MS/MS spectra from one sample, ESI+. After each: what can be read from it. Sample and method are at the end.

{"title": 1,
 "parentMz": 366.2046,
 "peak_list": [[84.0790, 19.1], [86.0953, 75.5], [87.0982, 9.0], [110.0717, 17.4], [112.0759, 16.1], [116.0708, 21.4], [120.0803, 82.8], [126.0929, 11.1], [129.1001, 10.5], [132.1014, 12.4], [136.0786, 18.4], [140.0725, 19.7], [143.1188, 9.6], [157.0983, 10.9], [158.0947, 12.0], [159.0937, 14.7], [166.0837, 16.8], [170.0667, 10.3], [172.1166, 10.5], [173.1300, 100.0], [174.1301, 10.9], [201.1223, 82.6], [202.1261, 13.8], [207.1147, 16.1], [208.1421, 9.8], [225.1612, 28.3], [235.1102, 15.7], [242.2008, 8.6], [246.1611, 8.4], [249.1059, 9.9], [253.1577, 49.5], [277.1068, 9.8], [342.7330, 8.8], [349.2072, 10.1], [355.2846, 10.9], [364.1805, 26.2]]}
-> Ion C18H28N3O5+, likely [M+H]+ of C18H27N3O5; structure open. Retention time: 179 s.

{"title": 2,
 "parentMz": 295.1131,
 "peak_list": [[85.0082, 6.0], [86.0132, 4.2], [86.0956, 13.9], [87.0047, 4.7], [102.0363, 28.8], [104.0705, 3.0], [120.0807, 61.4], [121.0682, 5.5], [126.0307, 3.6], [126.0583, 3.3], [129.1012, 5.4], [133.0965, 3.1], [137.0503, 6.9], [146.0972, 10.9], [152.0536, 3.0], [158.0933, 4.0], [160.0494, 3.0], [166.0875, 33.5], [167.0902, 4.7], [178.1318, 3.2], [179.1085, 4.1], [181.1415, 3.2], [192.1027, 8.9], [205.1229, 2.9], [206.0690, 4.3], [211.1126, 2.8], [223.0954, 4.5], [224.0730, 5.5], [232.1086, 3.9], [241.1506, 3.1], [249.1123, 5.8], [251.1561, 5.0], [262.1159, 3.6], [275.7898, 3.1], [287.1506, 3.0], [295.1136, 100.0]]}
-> By mass alone: 146.0972 C10H12N+, 133.0965 C5H13N2O2+, 86.0956 C5H12N+. Possible markers: 86.0956 (leucine or isoleucine immonium). Formula: undetermined. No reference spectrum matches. Retention time: 180 s.

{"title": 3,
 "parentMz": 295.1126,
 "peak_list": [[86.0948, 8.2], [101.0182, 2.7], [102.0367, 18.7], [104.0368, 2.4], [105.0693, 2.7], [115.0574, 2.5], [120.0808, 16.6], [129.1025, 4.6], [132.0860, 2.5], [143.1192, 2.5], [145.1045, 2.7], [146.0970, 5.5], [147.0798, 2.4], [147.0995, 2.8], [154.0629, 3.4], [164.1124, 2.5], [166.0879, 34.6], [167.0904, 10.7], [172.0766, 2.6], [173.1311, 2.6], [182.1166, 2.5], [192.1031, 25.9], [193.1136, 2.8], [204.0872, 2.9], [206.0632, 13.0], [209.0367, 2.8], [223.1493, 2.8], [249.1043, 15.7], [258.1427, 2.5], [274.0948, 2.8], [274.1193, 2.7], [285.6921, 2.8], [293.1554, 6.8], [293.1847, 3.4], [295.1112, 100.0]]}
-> Ion C14H19N2O3S+, likely [M+H]+ of C14H18N2O3S; structure open. This scan alone may not settle the call. Retention time: 180 s.
Peak formulas, by exact mass: 295.1112 precursor; 249.1043 C13H17N2OS+ (CH2O2 lost); 206.0632 C11H12NOS+ (C3H7NO2 lost); 192.1031 C11H14NO2+; 182.1166 C10H16NO2+; 172.0766 C11H10NO+; 147.0798 C10H11O+; 146.0970 C10H12N+; 129.1025 C6H13N2O+; 120.0808 C8H10N+; 115.0574 C6H11S+; 105.0693 C8H9+; 102.0367 C4H8NS+

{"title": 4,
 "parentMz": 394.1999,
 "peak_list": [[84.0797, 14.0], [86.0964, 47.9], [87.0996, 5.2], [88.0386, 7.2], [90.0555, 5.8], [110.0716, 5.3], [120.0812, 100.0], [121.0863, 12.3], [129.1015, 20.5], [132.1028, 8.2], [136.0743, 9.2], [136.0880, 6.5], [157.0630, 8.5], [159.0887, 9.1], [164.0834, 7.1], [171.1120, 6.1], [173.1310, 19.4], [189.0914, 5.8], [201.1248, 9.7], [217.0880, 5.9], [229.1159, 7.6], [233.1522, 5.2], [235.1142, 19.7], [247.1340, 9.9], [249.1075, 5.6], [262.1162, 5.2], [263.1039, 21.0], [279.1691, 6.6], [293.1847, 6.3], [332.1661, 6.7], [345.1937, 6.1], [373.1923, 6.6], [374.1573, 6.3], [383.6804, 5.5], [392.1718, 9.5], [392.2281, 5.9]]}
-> Ion formula probably C19H28N3O6+. Retention time: 181 s.
Peak formulas, by exact mass: 293.1847 C16H25N2O3+; 279.1691 C15H23N2O3+; 263.1039 C13H15N2O4+; 249.1075 C9H17N2O6+; 247.1340 C15H19O3+; 189.0914 C12H13O2+; 171.1120 C8H15N2O2+; 132.1028 C6H14NO2+; 129.1015 C6H13N2O+; 120.0812 C8H10N+; 110.0716 C5H8N3+; 90.0555 C3H8NO2+; 88.0386 C3H6NO2+; 86.0964 C5H12N+
Ranked candidates for C19H27N3O6 [M+H]+: Leu-Asp-Phe, CC(C)CC(N)C(=O)NC(CC(=O)O)C(=O)NC(Cc1ccccc1)C(=O)O (15%); Asp-Leu-Phe, CC(C)CC(NC(=O)C(N)CC(=O)O)C(=O)NC(Cc1ccccc1)C(=O)O (10%); Phe-Asp-Leu, CC(C)CC(NC(=O)C(CC(=O)O)NC(=O)C(N)Cc1ccccc1)C(=O)O (5%); Leu-Phe-Asp, CC(C)CC(N)C(=O)NC(Cc1ccccc1)C(=O)NC(CC(=O)O)C(=O)O (4%); Phe-Asp-Ile, CCC(C)C(NC(=O)C(CC(=O)O)NC(=O)C(N)Cc1ccccc1)C(=O)O (4%); something else (62%)

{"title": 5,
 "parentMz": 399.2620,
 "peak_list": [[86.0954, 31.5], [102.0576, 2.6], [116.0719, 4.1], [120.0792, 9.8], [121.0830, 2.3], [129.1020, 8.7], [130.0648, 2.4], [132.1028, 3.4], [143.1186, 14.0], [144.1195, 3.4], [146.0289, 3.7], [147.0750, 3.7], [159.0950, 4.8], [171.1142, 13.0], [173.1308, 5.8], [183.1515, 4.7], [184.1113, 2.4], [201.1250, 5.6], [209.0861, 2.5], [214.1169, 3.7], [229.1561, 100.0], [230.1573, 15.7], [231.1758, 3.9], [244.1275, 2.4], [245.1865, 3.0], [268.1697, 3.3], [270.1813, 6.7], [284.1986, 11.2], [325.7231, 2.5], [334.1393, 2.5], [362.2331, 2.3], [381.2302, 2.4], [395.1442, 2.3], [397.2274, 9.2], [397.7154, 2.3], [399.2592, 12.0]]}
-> Ion C19H35N4O5+, likely [M+H]+ of C19H34N4O5; structure open. This scan alone may not settle the call. Retention time: 182 s.
Peak formulas, by exact mass: 399.2592 precursor; 270.1813 C13H24N3O3+; 229.1561 C11H21N2O3+; 143.1186 C7H15N2O+; 129.1020 C6H13N2O+
Ranked candidates for C19H34N4O5 [M+H]+: CCC(C)C(NC(=O)C1CCCN1C(=O)C(NC(=O)C(C)N)C(C)C)C(=O)O (11%); something else (89%)

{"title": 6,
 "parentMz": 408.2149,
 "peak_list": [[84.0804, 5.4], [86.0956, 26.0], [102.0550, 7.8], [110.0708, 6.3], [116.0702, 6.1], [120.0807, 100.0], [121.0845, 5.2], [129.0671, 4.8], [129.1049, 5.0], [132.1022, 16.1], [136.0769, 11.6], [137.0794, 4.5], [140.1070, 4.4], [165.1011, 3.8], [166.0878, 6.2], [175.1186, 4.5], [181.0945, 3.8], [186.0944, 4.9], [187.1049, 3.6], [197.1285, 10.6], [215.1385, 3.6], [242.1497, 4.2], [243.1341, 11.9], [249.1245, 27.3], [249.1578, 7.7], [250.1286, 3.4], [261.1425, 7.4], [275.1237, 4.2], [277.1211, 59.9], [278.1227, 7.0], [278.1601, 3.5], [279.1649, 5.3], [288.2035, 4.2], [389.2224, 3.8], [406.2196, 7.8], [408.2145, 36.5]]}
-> Ion C20H30N3O6+, likely [M+H]+ of C20H29N3O6; structure open. Class: Polypeptides. Retention time: 182 s.
Peak formulas, by exact mass: 408.2145 precursor; 275.1237 C11H19N2O6+; 249.1245 C13H17N2O3+; 243.1341 C11H19N2O4+; 242.1497 C11H20N3O3+; 197.1285 C10H17N2O2+; 140.1070 C8H14NO+; 132.1022 C6H14NO2+; 120.0807 C8H10N+; 116.0702 C5H10NO2+; 110.0708 C5H8N3+; 102.0550 C4H8NO2+; 86.0956 C5H12N+; 84.0804 C5H10N+
Ranked candidates for C20H29N3O6 [M+H]+: Phe-Glu-Leu, CC(C)CC(NC(=O)C(CCC(=O)O)NC(=O)C(N)Cc1ccccc1)C(=O)O (30%); Phe-Glu-Ile, CCC(C)C(NC(=O)C(CCC(=O)O)NC(=O)C(N)Cc1ccccc1)C(=O)O (14%); something else (56%)

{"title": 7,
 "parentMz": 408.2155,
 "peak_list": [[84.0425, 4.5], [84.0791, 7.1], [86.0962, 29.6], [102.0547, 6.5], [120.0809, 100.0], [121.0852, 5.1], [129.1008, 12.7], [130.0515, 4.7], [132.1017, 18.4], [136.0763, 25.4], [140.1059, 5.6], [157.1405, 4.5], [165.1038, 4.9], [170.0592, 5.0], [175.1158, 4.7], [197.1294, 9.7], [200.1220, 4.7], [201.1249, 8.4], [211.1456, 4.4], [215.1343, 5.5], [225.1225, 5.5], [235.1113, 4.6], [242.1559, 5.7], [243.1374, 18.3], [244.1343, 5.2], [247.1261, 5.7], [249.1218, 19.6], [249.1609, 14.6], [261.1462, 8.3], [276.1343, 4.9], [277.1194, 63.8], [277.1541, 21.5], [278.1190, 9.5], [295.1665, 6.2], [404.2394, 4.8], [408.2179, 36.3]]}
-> [M+H]+ of C20H29N3O6; a weak lead is Phe-Leu-Glu, CC(C)CC(NC(=O)C(N)Cc1ccccc1)C(=O)NC(CCC(=O)O)C(=O)O or something close to it. Retention time: 183 s.
Peak formulas, by exact mass: 295.1665 C15H23N2O4+; 278.1190 C18H16NO2+; 277.1541 C15H21N2O3+; 277.1194 C14H17N2O4+; 276.1343 C14H18N3O3+; 249.1609 C14H21N2O2+; 244.1343 C15H18NO2+; 243.1374 C16H19O2+; 235.1113 C17H15O+; 225.1225 C11H17N2O3+; 197.1294 C10H17N2O2+; 170.0592 C11H8NO+; 136.0763 C8H10NO+; 132.1017 C6H14NO2+; 120.0809 C8H10N+; 102.0547 C4H8NO2+; 86.0962 C5H12N+

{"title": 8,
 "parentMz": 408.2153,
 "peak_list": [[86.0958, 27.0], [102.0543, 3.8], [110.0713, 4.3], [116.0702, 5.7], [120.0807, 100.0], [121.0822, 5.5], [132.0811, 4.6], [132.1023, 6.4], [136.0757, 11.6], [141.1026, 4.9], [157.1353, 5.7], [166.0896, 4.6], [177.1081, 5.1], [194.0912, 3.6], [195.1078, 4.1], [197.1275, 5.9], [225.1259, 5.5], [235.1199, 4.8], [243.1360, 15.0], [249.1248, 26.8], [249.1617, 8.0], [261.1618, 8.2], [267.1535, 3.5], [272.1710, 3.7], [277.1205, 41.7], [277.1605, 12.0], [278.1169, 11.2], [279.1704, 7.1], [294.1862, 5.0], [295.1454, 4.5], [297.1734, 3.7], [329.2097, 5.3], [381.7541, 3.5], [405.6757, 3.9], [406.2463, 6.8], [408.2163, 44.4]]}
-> [M+H]+ of C20H29N3O6; a weak lead is Phe-Leu-Glu, CC(C)CC(NC(=O)C(N)Cc1ccccc1)C(=O)NC(CCC(=O)O)C(=O)O or something close to it. Retention time: 186 s.
Peak formulas, by exact mass: 408.2163 precursor; 295.1454 C18H19N2O2+; 279.1704 C15H23N2O3+; 278.1169 C18H16NO2+; 277.1205 C17H15N3O+•; 249.1248 C13H17N2O3+; 243.1360 C14H17N3O+•; 197.1275 C10H17N2O2+; 141.1026 C7H13N2O+; 136.0757 C8H10NO+; 132.1023 C6H14NO2+; 132.0811 C9H10N+; 120.0807 C8H10N+; 116.0702 C5H10NO2+; 110.0713 C5H8N3+; 86.0958 C5H12N+

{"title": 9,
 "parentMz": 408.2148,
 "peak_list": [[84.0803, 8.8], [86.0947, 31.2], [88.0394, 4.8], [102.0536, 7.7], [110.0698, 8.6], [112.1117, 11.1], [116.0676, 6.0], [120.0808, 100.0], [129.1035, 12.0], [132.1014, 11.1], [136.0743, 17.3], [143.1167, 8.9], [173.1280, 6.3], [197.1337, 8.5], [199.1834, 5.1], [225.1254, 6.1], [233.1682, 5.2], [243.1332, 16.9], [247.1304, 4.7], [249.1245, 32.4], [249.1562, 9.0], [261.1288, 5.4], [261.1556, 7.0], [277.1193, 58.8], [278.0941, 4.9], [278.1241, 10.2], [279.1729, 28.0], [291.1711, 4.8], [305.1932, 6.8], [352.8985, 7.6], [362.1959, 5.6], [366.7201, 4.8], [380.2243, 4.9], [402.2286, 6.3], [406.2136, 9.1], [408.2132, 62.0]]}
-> Ion C20H30N3O6+, likely [M+H]+ of C20H29N3O6; structure open. Retention time: 187 s.
Peak formulas, by exact mass: 408.2132 precursor; 291.1711 C16H23N2O3+; 279.1729 C18H21N3+•; 277.1193 C14H17N2O4+; 261.1288 C19H17O+; 249.1245 C13H17N2O3+; 247.1304 C10H19N2O5+; 243.1332 C11H19N2O4+; 197.1337 C15H17+; 173.1280 C8H17N2O2+; 132.1014 C6H14NO2+; 120.0808 C8H10N+; 112.1117 C7H14N+; 88.0394 C3H6NO2+; 84.0803 C5H10N+
Ranked candidates for C20H29N3O6 [M+H]+: Glu-Phe-Leu, CC(C)CC(NC(=O)C(Cc1ccccc1)NC(=O)C(N)CCC(=O)O)C(=O)O (6%); Phe-Glu-Ile, CCC(C)C(NC(=O)C(CCC(=O)O)NC(=O)C(N)Cc1ccccc1)C(=O)O (6%); Glu-Phe-Ile, CCC(C)C(NC(=O)C(Cc1ccccc1)NC(=O)C(N)CCC(=O)O)C(=O)O (4%); something else (84%)

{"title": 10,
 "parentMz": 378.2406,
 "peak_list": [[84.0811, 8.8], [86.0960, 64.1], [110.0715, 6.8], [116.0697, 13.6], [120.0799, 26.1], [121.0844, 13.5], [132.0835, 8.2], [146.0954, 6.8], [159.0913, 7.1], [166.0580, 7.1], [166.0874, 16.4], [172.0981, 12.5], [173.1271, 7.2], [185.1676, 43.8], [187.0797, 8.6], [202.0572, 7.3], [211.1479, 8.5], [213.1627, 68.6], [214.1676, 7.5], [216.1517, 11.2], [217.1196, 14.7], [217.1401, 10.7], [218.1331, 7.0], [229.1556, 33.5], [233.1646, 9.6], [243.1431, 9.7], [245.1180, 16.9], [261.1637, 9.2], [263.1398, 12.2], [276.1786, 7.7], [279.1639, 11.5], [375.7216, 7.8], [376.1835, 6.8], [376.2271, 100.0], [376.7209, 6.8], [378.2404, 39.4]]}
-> Ion formula probably C20H32N3O4+. Retention time: 190 s.
Peak formulas, by exact mass: 378.2404 precursor; 263.1398 C14H19N2O3+; 245.1180 C15H17O3+; 233.1646 C14H21N2O+; 229.1556 C11H21N2O3+; 217.1196 C9H17N2O4+; 216.1517 C15H20O+•; 213.1627 C16H21+; 211.1479 C16H19+; 159.0913 C10H11N2+; 120.0799 C8H10N+; 116.0697 C5H10NO2+; 110.0715 C5H8N3+; 86.0960 C5H12N+; 84.0811 C5H10N+
Ranked candidates for C20H31N3O4 [M+H]+: Val-Ile-Phe, CCC(C)C(NC(=O)C(N)C(C)C)C(=O)NC(Cc1ccccc1)C(=O)O (7%); Ile-Val-Phe, CCC(C)C(N)C(=O)NC(C(=O)NC(Cc1ccccc1)C(=O)O)C(C)C (5%); Leu-Val-Phe, CC(C)CC(N)C(=O)NC(C(=O)NC(Cc1ccccc1)C(=O)O)C(C)C (5%); Val-Leu-Phe, CC(C)CC(NC(=O)C(N)C(C)C)C(=O)NC(Cc1ccccc1)C(=O)O (5%); something else (78%)

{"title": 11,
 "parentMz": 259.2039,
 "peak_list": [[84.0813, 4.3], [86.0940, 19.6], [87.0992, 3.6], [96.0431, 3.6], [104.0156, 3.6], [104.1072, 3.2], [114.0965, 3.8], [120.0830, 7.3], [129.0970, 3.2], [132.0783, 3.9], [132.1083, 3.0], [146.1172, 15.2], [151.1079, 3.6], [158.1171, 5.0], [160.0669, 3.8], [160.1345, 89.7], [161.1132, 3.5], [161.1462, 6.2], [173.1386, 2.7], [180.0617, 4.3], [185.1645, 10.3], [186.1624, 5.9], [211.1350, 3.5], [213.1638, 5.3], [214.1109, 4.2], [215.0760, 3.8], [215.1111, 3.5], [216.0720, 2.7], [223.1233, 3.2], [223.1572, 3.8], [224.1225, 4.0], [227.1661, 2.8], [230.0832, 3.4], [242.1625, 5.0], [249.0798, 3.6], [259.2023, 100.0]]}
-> Ion formula probably C13H27N2O3+. This scan alone may not settle the call. Retention time: 190 s.

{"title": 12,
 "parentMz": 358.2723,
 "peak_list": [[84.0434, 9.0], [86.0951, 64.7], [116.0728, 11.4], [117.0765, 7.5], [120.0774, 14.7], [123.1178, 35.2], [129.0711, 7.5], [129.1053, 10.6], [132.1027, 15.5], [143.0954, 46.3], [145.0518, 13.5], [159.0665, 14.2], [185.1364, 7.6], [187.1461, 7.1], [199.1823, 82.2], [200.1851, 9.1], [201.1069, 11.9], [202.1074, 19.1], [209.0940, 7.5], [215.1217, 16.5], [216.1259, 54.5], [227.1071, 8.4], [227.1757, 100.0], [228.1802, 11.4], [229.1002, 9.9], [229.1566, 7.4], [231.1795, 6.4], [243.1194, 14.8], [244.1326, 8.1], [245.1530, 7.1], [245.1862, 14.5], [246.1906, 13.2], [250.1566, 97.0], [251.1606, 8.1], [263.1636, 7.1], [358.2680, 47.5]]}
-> The ion is C18H36N3O4+. This scan alone may not settle the call. Retention time: 191 s.

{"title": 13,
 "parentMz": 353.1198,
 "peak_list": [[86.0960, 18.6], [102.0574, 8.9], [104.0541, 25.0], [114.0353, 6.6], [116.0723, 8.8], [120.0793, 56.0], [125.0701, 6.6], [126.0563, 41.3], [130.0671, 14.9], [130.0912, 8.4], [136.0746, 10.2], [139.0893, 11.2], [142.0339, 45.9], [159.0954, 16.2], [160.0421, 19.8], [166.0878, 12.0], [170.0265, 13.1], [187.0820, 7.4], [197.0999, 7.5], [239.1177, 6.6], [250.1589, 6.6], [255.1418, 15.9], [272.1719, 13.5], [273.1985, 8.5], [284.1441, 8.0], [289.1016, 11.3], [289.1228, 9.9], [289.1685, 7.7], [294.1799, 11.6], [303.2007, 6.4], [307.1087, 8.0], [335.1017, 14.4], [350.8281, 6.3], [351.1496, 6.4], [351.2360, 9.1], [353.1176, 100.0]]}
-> Ion formula probably C16H21N2O5S+. This scan alone may not settle the call. Retention time: 191 s.

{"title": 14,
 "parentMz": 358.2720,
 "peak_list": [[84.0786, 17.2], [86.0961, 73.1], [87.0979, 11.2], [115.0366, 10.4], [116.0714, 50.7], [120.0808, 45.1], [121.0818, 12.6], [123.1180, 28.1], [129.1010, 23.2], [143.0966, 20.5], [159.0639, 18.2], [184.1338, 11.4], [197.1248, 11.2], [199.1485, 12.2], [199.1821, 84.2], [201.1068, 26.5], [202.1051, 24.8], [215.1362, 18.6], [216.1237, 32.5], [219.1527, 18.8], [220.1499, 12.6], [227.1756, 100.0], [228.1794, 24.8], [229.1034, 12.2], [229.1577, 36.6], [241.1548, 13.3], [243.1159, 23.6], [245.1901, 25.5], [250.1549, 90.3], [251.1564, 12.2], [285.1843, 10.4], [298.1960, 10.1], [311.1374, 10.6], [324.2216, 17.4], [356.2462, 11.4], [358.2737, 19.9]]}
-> The ion is C18H36N3O4+. This scan alone may not settle the call. Retention time: 191 s.

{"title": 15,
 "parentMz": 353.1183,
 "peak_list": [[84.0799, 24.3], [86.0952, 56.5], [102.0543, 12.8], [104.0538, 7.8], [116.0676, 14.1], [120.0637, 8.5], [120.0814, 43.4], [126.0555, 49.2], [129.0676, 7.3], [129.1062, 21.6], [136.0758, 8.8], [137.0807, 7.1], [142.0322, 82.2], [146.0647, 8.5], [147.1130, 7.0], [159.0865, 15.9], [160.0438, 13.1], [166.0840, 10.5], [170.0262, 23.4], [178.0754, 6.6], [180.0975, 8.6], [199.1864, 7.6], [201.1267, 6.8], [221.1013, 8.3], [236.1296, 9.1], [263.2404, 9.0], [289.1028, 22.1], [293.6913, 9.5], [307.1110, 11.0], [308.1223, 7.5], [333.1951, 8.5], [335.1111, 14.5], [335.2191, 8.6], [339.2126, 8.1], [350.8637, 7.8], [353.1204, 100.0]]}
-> Precursor loses CH2O2 to 307.1110. By mass alone: 147.1130 C6H15N2O2+, 136.0758 C8H10NO+, 126.0555 C6H8NO2+, 120.0814 C8H10N+, 102.0543 C4H8NO2+, 84.0799 C5H10N+. Possible markers: 120.0814 (phenylalanine immonium), 84.0799 (lysine or pipecolate immonium). Formula: undetermined. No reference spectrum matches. Retention time: 192 s.

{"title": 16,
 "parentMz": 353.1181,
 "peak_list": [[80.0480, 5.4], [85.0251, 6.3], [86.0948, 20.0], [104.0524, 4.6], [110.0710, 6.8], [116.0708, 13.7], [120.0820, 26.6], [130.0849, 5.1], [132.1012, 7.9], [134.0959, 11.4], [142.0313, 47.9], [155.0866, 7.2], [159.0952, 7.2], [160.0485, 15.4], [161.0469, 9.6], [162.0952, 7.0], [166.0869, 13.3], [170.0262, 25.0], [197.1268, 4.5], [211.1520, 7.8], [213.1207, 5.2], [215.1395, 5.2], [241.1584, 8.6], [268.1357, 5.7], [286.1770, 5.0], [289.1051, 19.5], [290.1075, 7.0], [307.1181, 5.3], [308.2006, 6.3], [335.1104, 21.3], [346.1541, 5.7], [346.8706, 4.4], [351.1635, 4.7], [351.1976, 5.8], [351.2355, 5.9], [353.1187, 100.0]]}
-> Ion formula probably C16H21N2O5S+. This scan alone may not settle the call. Retention time: 193 s.

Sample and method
Species: Mus musculus
MS platform: maXis
Treatment: high-fat diet
Genotype: Iga knockout
Extract: ethanol-water (9:1)
Strain: C57Bl/6
Antibiotics: none
Material: feces
Method: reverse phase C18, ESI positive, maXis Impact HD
Time: 11 months
Health: obese no IgA
Project: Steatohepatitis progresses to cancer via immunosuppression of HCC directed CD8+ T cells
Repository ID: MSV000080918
